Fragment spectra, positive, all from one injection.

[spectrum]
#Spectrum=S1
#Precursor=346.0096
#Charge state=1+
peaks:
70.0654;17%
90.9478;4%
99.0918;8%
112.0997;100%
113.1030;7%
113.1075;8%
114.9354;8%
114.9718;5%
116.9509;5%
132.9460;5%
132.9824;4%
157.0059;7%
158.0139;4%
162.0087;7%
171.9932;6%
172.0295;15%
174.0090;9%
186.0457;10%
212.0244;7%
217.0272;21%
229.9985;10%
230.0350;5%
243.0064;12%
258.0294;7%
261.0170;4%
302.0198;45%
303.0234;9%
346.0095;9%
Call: Neutral losses: CO2 to 302.0198. By mass alone: 113.1075 C6H13N2+, 99.0918 C5H11N2+, 70.0654 C4H8N+. Possible markers: 70.0654 (proline immonium). tR 666 s.

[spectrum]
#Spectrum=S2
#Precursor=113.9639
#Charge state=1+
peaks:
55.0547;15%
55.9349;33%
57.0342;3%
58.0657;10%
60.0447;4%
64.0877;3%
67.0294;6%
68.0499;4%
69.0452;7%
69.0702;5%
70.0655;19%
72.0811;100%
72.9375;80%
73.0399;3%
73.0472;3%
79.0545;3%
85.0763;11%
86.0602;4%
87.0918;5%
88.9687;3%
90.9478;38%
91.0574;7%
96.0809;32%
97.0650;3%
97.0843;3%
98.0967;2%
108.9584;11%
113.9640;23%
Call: Likely iron adduct ion: FeC2H4NO+. A better scan would help confirm this. (p = 0.95). tR 666 s.

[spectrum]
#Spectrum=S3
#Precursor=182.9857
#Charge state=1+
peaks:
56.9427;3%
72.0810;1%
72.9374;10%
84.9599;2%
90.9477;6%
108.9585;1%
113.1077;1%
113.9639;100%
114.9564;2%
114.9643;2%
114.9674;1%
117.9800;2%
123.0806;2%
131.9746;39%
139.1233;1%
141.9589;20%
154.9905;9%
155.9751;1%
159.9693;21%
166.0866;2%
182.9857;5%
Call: Likely inorganic or metal-containing ion. (p = 0.80). tR 666 s.

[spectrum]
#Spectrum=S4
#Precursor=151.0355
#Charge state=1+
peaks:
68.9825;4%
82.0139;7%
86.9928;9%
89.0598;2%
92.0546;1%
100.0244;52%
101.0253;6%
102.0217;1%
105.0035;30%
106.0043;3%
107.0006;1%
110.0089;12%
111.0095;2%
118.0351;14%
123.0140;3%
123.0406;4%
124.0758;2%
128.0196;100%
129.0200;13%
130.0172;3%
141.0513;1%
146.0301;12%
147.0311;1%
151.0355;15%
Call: Likely magnesium adduct ion: MgC5H7N2O2+. (p = 0.79). tR 667 s.

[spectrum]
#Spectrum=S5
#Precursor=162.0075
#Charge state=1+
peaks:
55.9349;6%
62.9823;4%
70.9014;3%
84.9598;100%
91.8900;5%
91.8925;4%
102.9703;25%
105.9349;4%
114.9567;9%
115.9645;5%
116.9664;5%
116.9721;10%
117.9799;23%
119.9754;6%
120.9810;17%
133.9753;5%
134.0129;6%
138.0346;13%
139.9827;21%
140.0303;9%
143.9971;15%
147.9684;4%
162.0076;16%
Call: Likely inorganic or metal-containing ion. (p = 0.80). tR 667 s.

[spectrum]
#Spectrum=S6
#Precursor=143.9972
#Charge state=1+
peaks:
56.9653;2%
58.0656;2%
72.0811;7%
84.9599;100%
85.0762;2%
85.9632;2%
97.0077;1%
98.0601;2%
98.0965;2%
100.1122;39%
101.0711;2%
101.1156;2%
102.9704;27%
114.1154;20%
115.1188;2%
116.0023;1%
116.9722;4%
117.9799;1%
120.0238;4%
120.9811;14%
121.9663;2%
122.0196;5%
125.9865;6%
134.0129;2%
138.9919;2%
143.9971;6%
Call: Unknown. tR 669 s.

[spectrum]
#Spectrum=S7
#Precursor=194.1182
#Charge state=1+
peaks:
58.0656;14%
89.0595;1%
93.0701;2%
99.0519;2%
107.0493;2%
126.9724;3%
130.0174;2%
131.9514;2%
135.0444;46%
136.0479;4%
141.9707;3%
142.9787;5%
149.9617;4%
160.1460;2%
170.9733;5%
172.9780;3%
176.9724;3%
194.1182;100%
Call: Ion C11H16NO2+, likely [M+H]+ of C11H15NO2; structure open. A better scan would help confirm this. (p = 0.75). tR 669 s.
Peaks: 58.0656 C3H8N+ | 107.0493 C7H7O+ (loss of C4H9NO) | 135.0444 C8H7O2+ (loss of C3H9N) | 194.1182 C11H16NO2+ precursor
Chance of each structure for C11H15NO2 [M+H]+: 0.10 Butyl 4-aminobenzoate, CCCCOC(=O)c1ccc(N)cc1 | 0.03 1,3-Benzodioxolylbutanamine, CCC(N)Cc1ccc2c(c1)OCO2 | 0.87 other

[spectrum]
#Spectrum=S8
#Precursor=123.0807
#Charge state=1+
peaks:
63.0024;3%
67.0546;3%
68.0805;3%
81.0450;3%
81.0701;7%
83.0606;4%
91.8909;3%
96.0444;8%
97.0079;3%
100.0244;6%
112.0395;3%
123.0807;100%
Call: Ion C8H11O+, likely [M+H]+ of C8H10O; structure open. tR 670 s.

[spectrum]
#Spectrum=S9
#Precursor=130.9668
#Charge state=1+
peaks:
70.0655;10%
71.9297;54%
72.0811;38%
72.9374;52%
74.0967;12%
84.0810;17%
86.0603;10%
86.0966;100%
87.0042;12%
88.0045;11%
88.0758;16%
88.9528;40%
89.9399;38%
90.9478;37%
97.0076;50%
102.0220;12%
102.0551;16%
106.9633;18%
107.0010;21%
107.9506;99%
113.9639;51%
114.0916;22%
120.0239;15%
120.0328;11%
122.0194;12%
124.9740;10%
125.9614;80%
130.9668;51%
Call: Likely iron adduct ion: FeC2H5NO2+. (p = 0.97). tR 671 s.

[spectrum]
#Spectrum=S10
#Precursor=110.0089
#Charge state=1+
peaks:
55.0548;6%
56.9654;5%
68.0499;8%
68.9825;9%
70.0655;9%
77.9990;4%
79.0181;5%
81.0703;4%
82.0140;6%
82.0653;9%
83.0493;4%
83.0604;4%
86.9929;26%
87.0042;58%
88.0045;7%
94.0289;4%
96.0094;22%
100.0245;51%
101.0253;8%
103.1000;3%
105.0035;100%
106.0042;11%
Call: Likely magnesium adduct ion: MgC3H4NO2+. (p = 0.96). tR 673 s.

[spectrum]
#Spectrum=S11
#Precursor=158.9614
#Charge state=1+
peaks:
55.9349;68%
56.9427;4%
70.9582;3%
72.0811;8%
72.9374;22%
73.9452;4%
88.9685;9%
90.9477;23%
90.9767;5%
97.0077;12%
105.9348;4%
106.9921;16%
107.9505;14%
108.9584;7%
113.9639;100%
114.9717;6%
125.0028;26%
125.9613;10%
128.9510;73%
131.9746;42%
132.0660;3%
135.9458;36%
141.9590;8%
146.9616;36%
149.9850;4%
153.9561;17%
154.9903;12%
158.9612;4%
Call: Likely inorganic or metal-containing ion. (p = 0.80). tR 673 s.

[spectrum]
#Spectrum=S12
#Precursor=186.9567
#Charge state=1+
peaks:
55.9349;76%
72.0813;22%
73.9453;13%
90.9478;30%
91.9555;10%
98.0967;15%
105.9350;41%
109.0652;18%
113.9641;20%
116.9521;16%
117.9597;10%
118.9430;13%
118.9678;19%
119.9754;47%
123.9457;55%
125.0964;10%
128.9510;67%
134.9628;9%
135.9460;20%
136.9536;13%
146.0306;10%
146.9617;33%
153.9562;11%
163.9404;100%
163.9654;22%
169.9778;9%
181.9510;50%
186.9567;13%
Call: Likely inorganic or metal-containing ion. (p = 0.80). tR 675 s.

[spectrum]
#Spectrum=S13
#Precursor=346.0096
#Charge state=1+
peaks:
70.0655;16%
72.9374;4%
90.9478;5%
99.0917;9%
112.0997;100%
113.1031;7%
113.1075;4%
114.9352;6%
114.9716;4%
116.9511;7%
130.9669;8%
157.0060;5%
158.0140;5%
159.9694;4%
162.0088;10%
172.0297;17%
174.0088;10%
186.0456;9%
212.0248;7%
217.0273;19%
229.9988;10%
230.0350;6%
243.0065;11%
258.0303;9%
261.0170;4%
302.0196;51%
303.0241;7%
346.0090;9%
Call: Neutral losses: CO2 to 302.0196. By mass alone: 99.0917 C5H11N2+, 70.0655 C4H8N+. Possible markers: 70.0655 (proline immonium). tR 676 s.

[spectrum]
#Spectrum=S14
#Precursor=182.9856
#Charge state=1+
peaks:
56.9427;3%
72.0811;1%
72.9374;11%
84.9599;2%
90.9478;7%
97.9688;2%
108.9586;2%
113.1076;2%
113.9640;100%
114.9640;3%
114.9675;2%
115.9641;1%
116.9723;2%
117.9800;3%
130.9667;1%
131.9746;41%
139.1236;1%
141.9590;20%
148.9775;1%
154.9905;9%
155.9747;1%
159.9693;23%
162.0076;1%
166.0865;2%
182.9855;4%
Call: Likely inorganic or metal-containing ion. (p = 0.80). tR 677 s.

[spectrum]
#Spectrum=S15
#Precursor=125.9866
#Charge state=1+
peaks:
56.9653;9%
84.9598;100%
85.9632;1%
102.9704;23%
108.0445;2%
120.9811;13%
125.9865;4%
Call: Likely calcium adduct ion: CaC3H4NO2+. (p = 0.65). tR 677 s.

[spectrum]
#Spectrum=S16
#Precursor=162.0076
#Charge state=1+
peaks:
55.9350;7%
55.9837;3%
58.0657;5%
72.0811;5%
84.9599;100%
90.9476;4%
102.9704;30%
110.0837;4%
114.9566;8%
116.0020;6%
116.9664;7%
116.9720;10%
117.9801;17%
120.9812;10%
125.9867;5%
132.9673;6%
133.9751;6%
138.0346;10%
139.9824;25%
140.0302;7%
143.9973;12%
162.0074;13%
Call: Likely inorganic or metal-containing ion. (p = 0.80). tR 677 s.

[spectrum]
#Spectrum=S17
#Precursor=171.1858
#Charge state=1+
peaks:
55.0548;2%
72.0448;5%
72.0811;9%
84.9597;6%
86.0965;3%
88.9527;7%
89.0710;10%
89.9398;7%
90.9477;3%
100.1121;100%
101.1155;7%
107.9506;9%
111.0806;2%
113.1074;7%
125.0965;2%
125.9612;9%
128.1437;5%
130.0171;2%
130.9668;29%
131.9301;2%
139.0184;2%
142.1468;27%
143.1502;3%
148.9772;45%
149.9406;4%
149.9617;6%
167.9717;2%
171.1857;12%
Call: Ion C10H23N2+, likely [M+H]+ of C10H22N2; structure open. (p = 0.87). tR 679 s.
Peaks: 72.0811 C4H10N+ (loss of C6H13N) | 100.1121 C6H14N+ (loss of C4H9N) | 113.1074 C6H13N2+ (loss of C4H10) | 128.1437 C8H18N+ (loss of C2H5N) | 171.1857 C10H23N2+ precursor

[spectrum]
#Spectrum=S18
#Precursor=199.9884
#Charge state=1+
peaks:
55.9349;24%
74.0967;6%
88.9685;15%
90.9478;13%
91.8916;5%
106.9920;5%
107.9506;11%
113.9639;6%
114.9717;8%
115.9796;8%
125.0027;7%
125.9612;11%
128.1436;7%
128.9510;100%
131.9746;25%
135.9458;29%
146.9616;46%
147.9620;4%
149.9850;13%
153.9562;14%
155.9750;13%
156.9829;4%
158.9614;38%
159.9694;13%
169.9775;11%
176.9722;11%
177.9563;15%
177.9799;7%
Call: Likely inorganic or metal-containing ion. (p = 0.80). tR 683 s.

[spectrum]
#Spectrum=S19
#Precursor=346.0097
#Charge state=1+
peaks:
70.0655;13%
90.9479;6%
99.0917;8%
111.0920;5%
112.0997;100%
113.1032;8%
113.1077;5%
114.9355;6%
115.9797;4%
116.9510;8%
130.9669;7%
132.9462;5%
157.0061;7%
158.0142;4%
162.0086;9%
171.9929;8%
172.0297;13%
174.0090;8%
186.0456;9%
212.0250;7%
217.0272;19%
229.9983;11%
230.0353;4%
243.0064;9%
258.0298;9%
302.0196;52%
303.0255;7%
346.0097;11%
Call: Neutral losses: CO2 to 302.0196. By mass alone: 113.1077 C6H13N2+, 111.0920 C6H11N2+, 99.0917 C5H11N2+, 70.0655 C4H8N+. tR 686 s.

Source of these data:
Species: Rattus norvegicus
MS platform: Q Exactive
Sample metadata: sex: female
Data set: Nicotine Feeding Response Metabolomics
Keywords: nicotine, untargetted metabolomics
